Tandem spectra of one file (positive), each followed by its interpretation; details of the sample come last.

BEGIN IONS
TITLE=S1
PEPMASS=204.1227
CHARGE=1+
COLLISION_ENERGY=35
60.0815 11 C3H10N+
84.0447 3
85.0289 100 C4H5O2+
126.0550 6 C6H8NO2+
138.0549 6 C7H8NO2+
144.0654 3
144.1018 4
145.0495 13 C6H9O4+
158.1288 3
204.1211 17 precursor
END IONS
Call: [M]+ of C9H18NO4; a weak lead is Acetylcarnitine, CC(=O)OC(CC(=O)O)C[N+](C)(C)C or something close to it. Class: Fatty Acyls. (p = 0.58). Retention time: 314 s.
Candidates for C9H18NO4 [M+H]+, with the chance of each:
  Acetylcarnitine, CC(=O)OC(CC(=O)O)C[N+](C)(C)C 0.30
  not listed 0.70

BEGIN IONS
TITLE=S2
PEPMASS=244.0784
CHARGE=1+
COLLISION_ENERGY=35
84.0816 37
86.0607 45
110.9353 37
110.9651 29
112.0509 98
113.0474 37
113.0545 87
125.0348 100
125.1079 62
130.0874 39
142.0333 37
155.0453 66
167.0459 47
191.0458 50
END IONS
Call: Composition C8H15NNaO6+; not identified further. Another ion of the same compound would help confirm this. The spectrum may be mixed. Retention time: 317 s.

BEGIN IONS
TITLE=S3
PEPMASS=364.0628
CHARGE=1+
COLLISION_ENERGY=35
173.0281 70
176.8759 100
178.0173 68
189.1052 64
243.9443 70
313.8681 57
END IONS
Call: Tentative composition C11H19KNO10+. Another ion of the same compound would help confirm this. Much of the strong signal is not assigned to this ion. Retention time: 434 s.

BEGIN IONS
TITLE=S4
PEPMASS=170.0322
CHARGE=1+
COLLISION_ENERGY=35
73.9135 23
92.0500 39
93.0580 37
152.0223 100 C4H7KN3O+
170.0322 31 precursor
END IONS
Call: [M+K]+ of C4H9N3O2, probably Creatine, CN(CC(=O)O)C(=N)N. Class: Carboxylic acids and derivatives. Another ion of the same compound would help confirm this. (p = 0.80). Retention time: 434 s.

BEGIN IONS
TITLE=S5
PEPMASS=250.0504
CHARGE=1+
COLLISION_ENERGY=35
61.6697 2
68.3911 3
80.7824 2
100.1280 3
111.7919 3
160.9667 100 C3H6KO3S+
250.0509 65 precursor
END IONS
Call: Composition C7H17KNO4S+; not identified further. Another ion of the same compound would help confirm this. (p = 0.98). Retention time: 453 s.

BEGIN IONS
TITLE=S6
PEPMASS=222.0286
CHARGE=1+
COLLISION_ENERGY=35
54.8997 9
86.0969 100 C5H12N+
138.0552 12
148.9137 13
162.9558 43 C2H5KO4P+
222.0294 15 precursor
END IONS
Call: Tentative composition C5H14KNO4P+. (p = 0.68). Retention time: 476 s.
Candidates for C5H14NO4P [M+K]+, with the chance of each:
  Phosphocholine, C[N+](C)(C)CCOP(=O)([O-])O 0.18
  not listed 0.82

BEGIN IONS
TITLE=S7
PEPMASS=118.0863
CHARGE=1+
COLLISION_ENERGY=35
74.0606 100 C3H8NO+
102.0551 24 C4H8NO2+
102.0918 43
END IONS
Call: Composition C5H12NO2+; not identified further. (p = 1.00). Retention time: 520 s.

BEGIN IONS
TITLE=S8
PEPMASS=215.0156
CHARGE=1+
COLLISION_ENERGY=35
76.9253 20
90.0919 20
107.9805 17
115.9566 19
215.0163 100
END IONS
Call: Reads as inorganic or metal-containing ion. (p = 0.65). Retention time: 639 s.

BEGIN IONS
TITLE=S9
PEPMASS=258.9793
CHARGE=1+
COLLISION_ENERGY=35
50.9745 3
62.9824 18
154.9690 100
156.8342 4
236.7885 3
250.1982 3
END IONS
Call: Reads as inorganic or metal-containing ion. (p = 0.65). Retention time: 645 s.

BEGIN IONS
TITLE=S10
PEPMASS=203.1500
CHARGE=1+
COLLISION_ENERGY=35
70.0658 59 C4H8N+
71.0610 15 C3H7N2+
72.0813 4 C4H10N+
88.0874 53 C3H10N3+
93.8709 2
108.0303 2
112.0872 3 C5H10N3+
115.0868 6 C5H11N2O+
116.0708 77 C5H10NO2+
133.0969 5 C5H13N2O2+
158.0922 10 C6H12N3O2+
158.1286 40 C7H16N3O+
164.9027 2
172.1083 3 C7H14N3O2+
203.1502 100 precursor
END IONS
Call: [M+H]+ of C8H18N4O2; a weak lead is Symmetric dimethylarginine, CN=C(NC)NCCCC(N)C(=O)O or something close to it. Class: Carboxylic acids and derivatives. (p = 0.70). Retention time: 672 s.
Candidates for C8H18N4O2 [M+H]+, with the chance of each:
  Symmetric dimethylarginine, CN=C(NC)NCCCC(N)C(=O)O 0.41
  N,N-dimethylarginine, [H]N=C(NCCCC(N)C(=O)O)N(C)C 0.12
  not listed 0.47

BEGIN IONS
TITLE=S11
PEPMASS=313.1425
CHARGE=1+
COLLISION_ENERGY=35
91.0546 100 C7H7+
148.1118 10
149.0234 26 C8H5O3+
169.8433 8
176.1078 9
193.1334 68
END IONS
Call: [M+H]+ of C19H20O4; a weak lead is Benzyl butyl phthalate, CCCCOC(=O)c1ccccc1C(=O)OCc1ccccc1 or something close to it. This spectrum alone may not be enough to confirm it. (p = 0.50). Retention time: 719 s.
Candidates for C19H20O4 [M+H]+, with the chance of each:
  Benzyl butyl phthalate, CCCCOC(=O)c1ccccc1C(=O)OCc1ccccc1 0.50
  not listed 0.50

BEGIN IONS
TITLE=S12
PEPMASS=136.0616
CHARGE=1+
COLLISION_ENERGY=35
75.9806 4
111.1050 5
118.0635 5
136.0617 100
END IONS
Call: Tentative composition C5H6N5+. The spectrum may be mixed. Retention time: 746 s.

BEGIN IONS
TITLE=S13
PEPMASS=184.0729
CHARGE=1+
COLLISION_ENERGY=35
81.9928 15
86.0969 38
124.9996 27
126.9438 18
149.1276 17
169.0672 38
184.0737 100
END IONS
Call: Tentative composition C5H15NO4P+. Retention time: 759 s.

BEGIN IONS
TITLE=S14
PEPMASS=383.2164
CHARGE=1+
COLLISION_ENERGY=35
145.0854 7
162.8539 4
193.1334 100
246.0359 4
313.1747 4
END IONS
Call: Candidate ion formulas, none certain: C19H31N2O6+ 0.49. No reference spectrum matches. Retention time: 822 s.

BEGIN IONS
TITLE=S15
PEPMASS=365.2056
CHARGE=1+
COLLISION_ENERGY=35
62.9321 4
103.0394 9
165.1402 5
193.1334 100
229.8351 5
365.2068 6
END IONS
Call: Small ions: 103.0394 C4H7O3+. Candidate ion formulas, none certain: C19H29N2O5+ 0.33. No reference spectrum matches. Retention time: 838 s.

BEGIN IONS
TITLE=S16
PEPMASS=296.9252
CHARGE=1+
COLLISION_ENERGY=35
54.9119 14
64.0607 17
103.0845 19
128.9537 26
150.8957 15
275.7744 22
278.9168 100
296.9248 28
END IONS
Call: Reads as inorganic or metal-containing ion. (p = 0.65). Retention time: 868 s.

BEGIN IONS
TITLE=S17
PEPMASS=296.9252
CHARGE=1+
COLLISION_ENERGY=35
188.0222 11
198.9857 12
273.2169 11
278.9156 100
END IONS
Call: Reads as inorganic or metal-containing ion. (p = 0.65). Retention time: 921 s.

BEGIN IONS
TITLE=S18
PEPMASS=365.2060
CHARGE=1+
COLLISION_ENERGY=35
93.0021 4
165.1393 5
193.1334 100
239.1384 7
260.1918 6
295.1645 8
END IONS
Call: Candidate ion formulas, none certain: C19H29N2O5+ 0.66. Top candidate: [M+H]+ of C19H28N2O5. If C19H29N2O5+: fragments: 295.1645 C15H23N2O4+, 239.1384 C12H19N2O3+, 193.1334 C11H17N2O+, 165.1393 C10H17N2+. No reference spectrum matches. Retention time: 938 s.

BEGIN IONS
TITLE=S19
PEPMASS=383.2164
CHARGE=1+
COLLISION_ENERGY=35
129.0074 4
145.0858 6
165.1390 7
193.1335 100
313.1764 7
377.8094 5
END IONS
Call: Candidate ion formulas, none certain: C19H31N2O6+ 0.73. Top candidate: [M+H]+ of C19H30N2O6. If C19H31N2O6+: fragment formulas: 313.1764 C15H25N2O5+, 193.1335 C11H17N2O+, 165.1390 C10H17N2+, 145.0858 C7H13O3+. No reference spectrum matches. Retention time: 981 s.

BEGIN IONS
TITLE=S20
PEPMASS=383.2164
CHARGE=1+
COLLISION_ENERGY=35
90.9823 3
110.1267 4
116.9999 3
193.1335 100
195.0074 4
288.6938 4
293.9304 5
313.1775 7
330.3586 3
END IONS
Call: Candidate ion formulas, none certain: C19H31N2O6+ 0.34. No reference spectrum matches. Retention time: 1064 s.

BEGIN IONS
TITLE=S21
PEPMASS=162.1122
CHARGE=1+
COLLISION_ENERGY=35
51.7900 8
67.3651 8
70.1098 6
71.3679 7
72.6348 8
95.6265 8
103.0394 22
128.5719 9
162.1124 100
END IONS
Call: Composition C7H16NO3+; not identified further. This scan alone may not settle the call. Retention time: 1132 s.

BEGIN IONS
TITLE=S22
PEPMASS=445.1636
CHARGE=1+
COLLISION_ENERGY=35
62.0900 6
112.0737 11 C4H11NNaO+
114.0737 15
144.9931 35
234.0769 100
400.8626 9
END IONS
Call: Tentative composition C14H34N2NaO8S2+. (p = 0.69). Retention time: 1214 s.

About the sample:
Sample origin: Mus musculus
Mass spectrometer: Thermo Q Exactive Orbitrap
Method: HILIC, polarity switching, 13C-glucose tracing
Genotype: wild type
Material: placenta
Sample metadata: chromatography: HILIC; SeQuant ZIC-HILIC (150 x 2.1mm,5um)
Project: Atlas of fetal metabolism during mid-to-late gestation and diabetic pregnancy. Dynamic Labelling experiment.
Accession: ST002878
